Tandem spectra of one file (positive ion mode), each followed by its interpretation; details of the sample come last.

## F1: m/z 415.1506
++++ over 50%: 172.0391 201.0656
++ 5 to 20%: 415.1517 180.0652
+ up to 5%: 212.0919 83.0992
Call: Candidate ion formulas, none certain: C21H23N2O7+ (score 0.49, explains 93%). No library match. Retention 214 s.

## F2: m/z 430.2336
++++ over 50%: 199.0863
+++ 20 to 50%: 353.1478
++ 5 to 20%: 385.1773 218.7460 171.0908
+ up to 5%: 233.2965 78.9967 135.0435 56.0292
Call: Candidate ion formulas, none certain: C23H32N3O5+ (score 0.61, explains 73%). If right, neutral C23H31N3O5, [M+H]+. Under C23H32N3O5+: main product ions: 385.1773 C21H25N2O5+, 353.1478 C20H21N2O4+, 199.0863 C12H11N2O+, 171.0908 C11H11N2+. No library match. Retention 214 s.

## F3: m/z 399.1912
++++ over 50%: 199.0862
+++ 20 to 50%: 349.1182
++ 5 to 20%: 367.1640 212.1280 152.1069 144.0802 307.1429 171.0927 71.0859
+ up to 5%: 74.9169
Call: Ion formula probably C22H27N2O5+. Another ion of the same compound would help confirm this. (p = 0.85). Retention 219 s.
Annotated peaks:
  m/z 367.1640 C21H23N2O4+ (CH4O lost)
  m/z 307.1429 C19H19N2O2+ (C3H8O3 lost)
  m/z 212.1280 C11H18NO3+
  m/z 199.0862 C12H11N2O+
  m/z 152.1069 C9H14NO+
  m/z 144.0802 C10H10N+
  m/z 71.0859 C5H11+

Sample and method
Acquired on: LTQ Orbitrap
Run type: standard
Material: pure plant-isolated natural compound
Method: positive mode, LTQ Orbitrap
Title: MSMS-Chooser-[PF017811-01]
Tags: Natural Products, Plant isolated compounds, Pure compounds
